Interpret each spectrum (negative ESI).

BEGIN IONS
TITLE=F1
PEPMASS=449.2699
185.020 39
281.249 100 C18H33O2- (C4H9O5P lost)
END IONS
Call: Ion C22H42O7P-, likely [M-H]- of C22H43O7P; structure open. Likely class: Glycerophospholipids. Retention 9.4 min. CE 30.
Candidates for C22H43O7P [M-H]-, with the chance of each: CCCCCCCCC=CCCCCCCCC(=O)OCC(O)COP(=O)(O)OC 47% | CCCCCCCCC=CCCCCCCCC(=O)OC(CO)COP(=O)(O)OC 17% | (2-methoxy-3-phosphonooxypropyl) (Z)-octadec-9-enoate, CCCCCCCCC=CCCCCCCCC(=O)OCC(COP(=O)(O)O)OC 4% | other 32%

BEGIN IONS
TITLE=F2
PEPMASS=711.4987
277.217 100 C18H29O2-
281.249 45 C18H33O2-
283.264 40 C18H35O2-
END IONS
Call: Tentatively CCC=CCC=CCC=CCCCCCCCC(=O)OC(COC(=O)CCCCCCCCCCCCCCCCC)COP(=O)(O)OC or a related isomer (C40H73O8P, [M-H]-). Likely class: Glycerophospholipids. Retention 9.5 min. CE 30.
Candidates for C40H73O8P [M-H]-, with the chance of each: CCC=CCC=CCC=CCCCCCCCC(=O)OC(COC(=O)CCCCCCCCCCCCCCCCC)COP(=O)(O)OC 50% | other 50%

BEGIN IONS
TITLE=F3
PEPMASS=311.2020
149.097 100 C10H13O- (C11H14O lost)
183.013 31
END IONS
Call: Ion C21H27O2-, likely [M-H]- of C21H28O2; structure open. Likely class: Benzene and substituted derivatives. Retention 9.5 min. CE 30.
Candidates for C21H28O2 [M-H]-, with the chance of each: 2-[(3,5-diethyl-2-hydroxyphenyl)methyl]-4,6-diethylphenol, CCc1cc(CC)c(O)c(Cc2cc(CC)cc(CC)c2O)c1 10% | Cc1cc(Cc2cc(C)c(C(C)C)cc2O)c(O)cc1C(C)C 7% | 2-tert-butyl-6-[(3-tert-butyl-2-hydroxyphenyl)methyl]phenol, CC(C)(C)c1cccc(Cc2cccc(C(C)(C)C)c2O)c1O 6% | 4-tert-butyl-2-[(5-tert-butyl-2-hydroxyphenyl)methyl]phenol, CC(C)(C)c1ccc(O)c(Cc2cc(C(C)(C)C)ccc2O)c1 6% | other 71%

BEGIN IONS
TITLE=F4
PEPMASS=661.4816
125.132 11 C9H17-
255.233 100 C16H31O2-
433.869 10
END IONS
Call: [M-H]- of C36H71O8P; probably CCCCCCCCCCCCCCCC(=O)OCC(COP(=O)(O)OC)OC(=O)CCCCCCCCCCCCCCC or a near isomer. Likely class: Glycerophospholipids. The spectrum may be mixed. Retention 9.5 min. CE 30.
Candidates for C36H71O8P [M-H]-, with the chance of each: CCCCCCCCCCCCCCCC(=O)OCC(COP(=O)(O)OC)OC(=O)CCCCCCCCCCCCCCC 37% | other 63%

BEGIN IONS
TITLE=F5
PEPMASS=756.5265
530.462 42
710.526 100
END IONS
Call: Best ion formula, uncertain: C41H74NO11-. A better scan would help confirm this. Retention 9.5 min. CE 30.

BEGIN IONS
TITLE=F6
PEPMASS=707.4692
277.218 100 C18H29O2-
279.234 53 C18H31O2-
279.287 11
END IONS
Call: Ion C40H68O8P-, likely [M-H]- of C40H69O8P; structure open. Likely class: Glycerophospholipids. A better scan would help confirm this. Retention 9.5 min. CE 30.
Candidates for C40H69O8P [M-H]-, with the chance of each: CCCCCC=CCC=CCC=CCCCCC(=O)OCC(COP(=O)(O)OC)OC(=O)CCCCCCCC=CCC=CCCCCC (in silico) 14% | other 86%

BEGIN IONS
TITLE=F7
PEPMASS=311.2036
149.096 100 C10H13O- (C11H14O lost)
183.011 59
END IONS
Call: Ion C21H27O2-, likely [M-H]- of C21H28O2; structure open. Likely class: Benzene and substituted derivatives. Retention 9.6 min. CE 30.
Candidates for C21H28O2 [M-H]-, with the chance of each: 2-[(3,5-diethyl-2-hydroxyphenyl)methyl]-4,6-diethylphenol, CCc1cc(CC)c(O)c(Cc2cc(CC)cc(CC)c2O)c1 10% | Cc1cc(Cc2cc(C)c(C(C)C)cc2O)c(O)cc1C(C)C 7% | 2-tert-butyl-6-[(3-tert-butyl-2-hydroxyphenyl)methyl]phenol, CC(C)(C)c1cccc(Cc2cccc(C(C)(C)C)c2O)c1O 6% | 4-tert-butyl-2-[(5-tert-butyl-2-hydroxyphenyl)methyl]phenol, CC(C)(C)c1ccc(O)c(Cc2cc(C(C)(C)C)ccc2O)c1 6% | other 71%

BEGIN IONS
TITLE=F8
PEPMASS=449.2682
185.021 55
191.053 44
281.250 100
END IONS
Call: The ion is C22H42O7P-. A better scan would help confirm this. Retention 9.6 min. CE 30.

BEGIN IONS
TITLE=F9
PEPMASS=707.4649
277.218 100 C18H29O2-
279.235 57
END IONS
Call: [M+Na-2H]- of C38H71O8P; probably CCCCCC=CCC=CCCCCCCCC(=O)OC(COC(=O)CCCCCCCCCCCCCCC)COP(=O)(O)OC or a near isomer. Likely class: Glycerophospholipids. This ion alone may not settle the call. Retention 9.6 min. CE 30.

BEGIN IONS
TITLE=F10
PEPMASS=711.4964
277.218 100 C18H29O2-
281.253 24
END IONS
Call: Ion C40H72O8P-, likely [M-H]- of C40H73O8P; structure open. Likely class: Glycerophospholipids. A better scan would help confirm this. Retention 9.7 min. CE 30.
Candidates for C40H73O8P [M-H]-, with the chance of each: CCC=CCC=CCC=CCCCCCCCC(=O)OC(COC(=O)CCCCCCCCCCCCCCCCC)COP(=O)(O)OC 30% | other 70%

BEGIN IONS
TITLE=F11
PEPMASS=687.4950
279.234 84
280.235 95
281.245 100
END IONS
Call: The ion is C38H72O8P-. A better scan would help confirm this. Retention 9.7 min. CE 30.

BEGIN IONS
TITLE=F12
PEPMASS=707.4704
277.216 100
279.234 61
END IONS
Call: Best ion formula, uncertain: C40H68O8P-. A better scan would help confirm this. Retention 9.7 min. CE 30.

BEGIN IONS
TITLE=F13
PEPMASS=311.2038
149.097 100 C10H13O- (C11H14O lost)
183.012 28
END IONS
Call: Ion C21H27O2-, likely [M-H]- of C21H28O2; structure open. Likely class: Benzene and substituted derivatives. Retention 9.7 min. CE 30.
Candidates for C21H28O2 [M-H]-, with the chance of each: 2-[(3,5-diethyl-2-hydroxyphenyl)methyl]-4,6-diethylphenol, CCc1cc(CC)c(O)c(Cc2cc(CC)cc(CC)c2O)c1 10% | Cc1cc(Cc2cc(C)c(C(C)C)cc2O)c(O)cc1C(C)C 7% | 2-tert-butyl-6-[(3-tert-butyl-2-hydroxyphenyl)methyl]phenol, CC(C)(C)c1cccc(Cc2cccc(C(C)(C)C)c2O)c1O 6% | 4-tert-butyl-2-[(5-tert-butyl-2-hydroxyphenyl)methyl]phenol, CC(C)(C)c1ccc(O)c(Cc2cc(C(C)(C)C)ccc2O)c1 6% | other 71%

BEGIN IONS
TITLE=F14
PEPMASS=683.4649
255.233 49 C16H31O2-
277.217 100 C18H29O2-
279.234 9 C18H31O2-
END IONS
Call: Ion C38H68O8P-, likely [M-H]- of C38H69O8P; structure open. Likely class: Glycerophospholipids. Retention 9.7 min. CE 30.
Candidates for C38H69O8P [M-H]-, with the chance of each: CCC=CCC=CCC=CCCCCCCCC(=O)OC(COC(=O)CCCCCCCCCCCCCCC)COP(=O)(O)OC 28% | CCC=CCC=CCC=CCCCCCCCC(=O)OCC(COP(=O)(O)OC)OC(=O)CCCCCCCCCCCCCCC (in silico) 4% | other 68%

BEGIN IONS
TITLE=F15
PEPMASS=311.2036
142.624 15
149.097 100 C10H13O- (C11H14O lost)
183.011 29
END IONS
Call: Ion C21H27O2-, likely [M-H]- of C21H28O2; structure open. Likely class: Benzene and substituted derivatives. Retention 9.9 min. CE 30.
Candidates for C21H28O2 [M-H]-, with the chance of each: 2-[(3,5-diethyl-2-hydroxyphenyl)methyl]-4,6-diethylphenol, CCc1cc(CC)c(O)c(Cc2cc(CC)cc(CC)c2O)c1 10% | Cc1cc(Cc2cc(C)c(C(C)C)cc2O)c(O)cc1C(C)C 7% | 2-tert-butyl-6-[(3-tert-butyl-2-hydroxyphenyl)methyl]phenol, CC(C)(C)c1cccc(Cc2cccc(C(C)(C)C)c2O)c1O 6% | 4-tert-butyl-2-[(5-tert-butyl-2-hydroxyphenyl)methyl]phenol, CC(C)(C)c1ccc(O)c(Cc2cc(C(C)(C)C)ccc2O)c1 6% | other 71%

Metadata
Source: Ipomoea batatas
Mass spectrometer: Shimadzu LCMS-9030
Strain: Blesbok
Extract: 80% methanol
Material: leaves
Method: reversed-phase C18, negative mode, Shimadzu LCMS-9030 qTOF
Sample: chromatography: Reversed phase; Shim pack Velox C18 (100 x 2.1 mm, 2.7 um)
Project: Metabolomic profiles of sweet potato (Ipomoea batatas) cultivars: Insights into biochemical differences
